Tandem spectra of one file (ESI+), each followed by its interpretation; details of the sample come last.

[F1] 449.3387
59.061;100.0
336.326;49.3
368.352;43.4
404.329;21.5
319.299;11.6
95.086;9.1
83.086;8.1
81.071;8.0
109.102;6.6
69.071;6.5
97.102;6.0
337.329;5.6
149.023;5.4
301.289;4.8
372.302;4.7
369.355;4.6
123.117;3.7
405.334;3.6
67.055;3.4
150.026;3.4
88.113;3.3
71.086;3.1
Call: Small ions: 109.102 C8H13+, 97.102 C7H13+, 95.086 C7H11+, 83.086 C6H11+, 81.071 C6H9+, 69.071 C5H9+, 59.061 C2H7N2+. Eluted at 3.2 min.

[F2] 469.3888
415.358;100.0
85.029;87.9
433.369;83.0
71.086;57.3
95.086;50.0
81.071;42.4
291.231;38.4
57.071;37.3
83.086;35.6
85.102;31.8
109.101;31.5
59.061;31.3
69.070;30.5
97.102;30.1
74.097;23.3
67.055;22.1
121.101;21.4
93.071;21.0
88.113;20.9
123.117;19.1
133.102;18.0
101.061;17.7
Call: Losses from the precursor: 2 H2O to 433.369, 3 H2O to 415.358. Small ions: 133.102 C10H13+, 123.117 C9H15+, 121.101 C9H13+, 109.101 C8H13+, 97.102 C7H13+, 95.086 C7H11+, 93.071 C7H9+, 88.113 C5H14N+, 85.102 C6H13+, 85.029 C4H5O2+, 83.086 C6H11+, 81.071 C6H9+, 74.097 C4H12N+, 71.086 C5H11+, 69.070 C5H9+, 67.055 C5H7+, 59.061 C2H7N2+, 57.071 C4H9+. Eluted at 3.3 min.

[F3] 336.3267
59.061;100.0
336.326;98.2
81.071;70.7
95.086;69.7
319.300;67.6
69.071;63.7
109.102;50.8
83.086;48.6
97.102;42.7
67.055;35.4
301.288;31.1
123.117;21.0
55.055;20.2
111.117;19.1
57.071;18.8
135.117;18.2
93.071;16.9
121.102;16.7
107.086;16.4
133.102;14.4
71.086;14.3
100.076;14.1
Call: The ion is C22H42NO+. A better scan would help confirm this. Confidence 0.91. Eluted at 3.2 min.
Assigned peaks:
  55.055: C4H7+
  57.071: C4H9+
  67.055: C5H7+
  69.071: C5H9+
  71.086: C5H11+
  81.071: C6H9+
  83.086: C6H11+
  93.071: C7H9+
  95.086: C7H11+
  97.102: C7H13+
  100.076: C5H10NO+
  107.086: C8H11+
  109.102: C8H13+
  111.117: C8H15+
  121.102: C9H13+
  123.117: C9H15+
  133.102: C10H13+
  135.117: C10H15+
  301.288: C22H37+ (H2O + NH3 lost)
  319.300: C22H39O+ (NH3 lost)
  336.326: C22H42NO+ (precursor)

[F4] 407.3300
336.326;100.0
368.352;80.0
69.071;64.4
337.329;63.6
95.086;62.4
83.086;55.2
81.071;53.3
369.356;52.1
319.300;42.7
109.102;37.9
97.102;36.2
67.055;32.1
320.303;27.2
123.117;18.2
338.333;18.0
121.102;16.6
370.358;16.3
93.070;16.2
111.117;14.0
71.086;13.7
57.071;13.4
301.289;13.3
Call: Small ions: 123.117 C9H15+, 121.102 C9H13+, 111.117 C8H15+, 109.102 C8H13+, 97.102 C7H13+, 95.086 C7H11+, 93.070 C7H9+, 83.086 C6H11+, 81.071 C6H9+, 71.086 C5H11+, 69.071 C5H9+, 67.055 C5H7+, 57.071 C4H9+. Eluted at 3.2 min.

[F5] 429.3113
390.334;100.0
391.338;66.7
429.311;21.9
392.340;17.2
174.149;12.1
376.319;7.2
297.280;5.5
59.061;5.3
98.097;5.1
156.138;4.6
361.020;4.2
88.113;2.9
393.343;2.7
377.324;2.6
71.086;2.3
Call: Small ions: 98.097 C6H12N+, 59.061 C2H7N2+. Eluted at 3.2 min.

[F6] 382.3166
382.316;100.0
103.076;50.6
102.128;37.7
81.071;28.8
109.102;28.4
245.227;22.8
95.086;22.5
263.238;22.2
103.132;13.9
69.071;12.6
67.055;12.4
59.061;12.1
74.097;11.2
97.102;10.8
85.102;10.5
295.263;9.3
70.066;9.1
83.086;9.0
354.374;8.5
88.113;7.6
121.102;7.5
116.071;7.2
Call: Small ions: 121.102 C9H13+, 116.071 C5H10NO2+, 109.102 C8H13+, 102.128 C6H16N+, 97.102 C7H13+, 95.086 C7H11+, 88.113 C5H14N+, 85.102 C6H13+, 83.086 C6H11+, 81.071 C6H9+, 74.097 C4H12N+, 70.066 C4H8N+, 69.071 C5H9+, 67.055 C5H7+, 59.061 C2H7N2+. Ranked ion formulas (unconfirmed): C20H40N5O2+ 0.13. Eluted at 3.3 min.

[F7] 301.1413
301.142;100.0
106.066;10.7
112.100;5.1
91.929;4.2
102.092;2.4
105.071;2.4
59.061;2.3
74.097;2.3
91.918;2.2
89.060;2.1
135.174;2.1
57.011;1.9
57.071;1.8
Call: Small ions: 106.066 C7H8N+, 105.071 C8H9+, 89.060 C4H9O2+, 74.097 C4H12N+, 59.061 C2H7N2+, 57.071 C4H9+. Eluted at 3.3 min.

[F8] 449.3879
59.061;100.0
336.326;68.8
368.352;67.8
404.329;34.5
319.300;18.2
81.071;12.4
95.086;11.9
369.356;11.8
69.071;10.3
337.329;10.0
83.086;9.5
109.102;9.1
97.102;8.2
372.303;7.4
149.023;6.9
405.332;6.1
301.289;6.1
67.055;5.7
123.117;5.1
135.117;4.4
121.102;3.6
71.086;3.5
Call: Small ions: 123.117 C9H15+, 109.102 C8H13+, 97.102 C7H13+, 95.086 C7H11+, 83.086 C6H11+, 81.071 C6H9+, 69.071 C5H9+, 67.055 C5H7+, 59.061 C2H7N2+. Eluted at 3.2 min.

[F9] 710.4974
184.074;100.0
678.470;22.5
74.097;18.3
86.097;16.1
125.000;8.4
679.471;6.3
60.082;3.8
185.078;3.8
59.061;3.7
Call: Best ion formula, uncertain: C36H73NO10P+. Class: Glycerophospholipids. Confidence 0.81. Eluted at 3.3 min.
Assigned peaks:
  74.097: C4H12N+
  86.097: C5H12N+
  125.000: C2H6O4P+
  678.470: C35H69NO9P+ (CH4O lost)

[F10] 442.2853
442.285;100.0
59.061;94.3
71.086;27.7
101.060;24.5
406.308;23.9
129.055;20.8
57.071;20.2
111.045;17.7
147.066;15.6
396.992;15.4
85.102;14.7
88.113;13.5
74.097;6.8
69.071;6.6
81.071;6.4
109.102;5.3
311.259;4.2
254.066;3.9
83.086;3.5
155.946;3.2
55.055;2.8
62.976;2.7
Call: Small ions: 109.102 C8H13+, 88.113 C5H14N+, 85.102 C6H13+, 81.071 C6H9+, 74.097 C4H12N+, 71.086 C5H11+, 69.071 C5H9+, 59.061 C2H7N2+, 57.071 C4H9+. Eluted at 3.2 min.

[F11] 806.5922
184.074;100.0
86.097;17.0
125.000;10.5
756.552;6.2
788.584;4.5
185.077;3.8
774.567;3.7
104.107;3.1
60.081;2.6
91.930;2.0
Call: Tentatively the lipid PC 35:1;O2 (C43H84NO10P, [M+H]+). Confidence 0.57. Eluted at 3.1 min.
Assigned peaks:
  86.097: C5H12N+
  125.000: C2H6O4P+
  756.552: C42H79NO8P+ (CH6O2 lost)
  788.584: C43H83NO9P+ (H2O lost)

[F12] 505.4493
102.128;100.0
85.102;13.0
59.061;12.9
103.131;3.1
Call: Ranked ion formulas (unconfirmed): C35H57N2+ 0.70. Assuming C35H57N2+: fragments: 102.128 C6H16N+, 85.102 C6H13+, 59.061 C2H7N2+. Eluted at 3.2 min.

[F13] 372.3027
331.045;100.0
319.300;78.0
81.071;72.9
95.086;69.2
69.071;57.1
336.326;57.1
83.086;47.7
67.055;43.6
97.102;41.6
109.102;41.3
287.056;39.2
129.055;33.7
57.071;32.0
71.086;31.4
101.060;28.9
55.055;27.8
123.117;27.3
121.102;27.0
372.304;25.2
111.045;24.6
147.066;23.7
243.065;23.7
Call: Losses from the precursor: HCl to 336.326. Small ions: 123.117 C9H15+, 121.102 C9H13+, 109.102 C8H13+, 97.102 C7H13+, 95.086 C7H11+, 83.086 C6H11+, 81.071 C6H9+, 71.086 C5H11+, 69.071 C5H9+, 67.055 C5H7+, 57.071 C4H9+, 55.055 C4H7+. Eluted at 3.2 min.

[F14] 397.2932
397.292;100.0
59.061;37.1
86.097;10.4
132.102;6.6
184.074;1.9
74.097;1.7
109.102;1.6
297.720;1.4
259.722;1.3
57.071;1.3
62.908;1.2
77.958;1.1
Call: Small ions: 86.097 C5H12N+, 59.061 C2H7N2+. Eluted at 3.1 min.

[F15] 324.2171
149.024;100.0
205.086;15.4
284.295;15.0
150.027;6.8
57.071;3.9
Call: [M+NH4]+ of C18H26O4; a weak lead is 2-O-(3-methylbutyl) 1-O-pentyl benzene-1,2-dicarboxylate, CCCCCOC(=O)c1ccccc1C(=O)OCCC(C)C or something close to it. Confidence 0.51. Eluted at 3.3 min.
Assigned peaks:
  149.024: C8H5O3+

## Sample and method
Organism: Homo sapiens
Sample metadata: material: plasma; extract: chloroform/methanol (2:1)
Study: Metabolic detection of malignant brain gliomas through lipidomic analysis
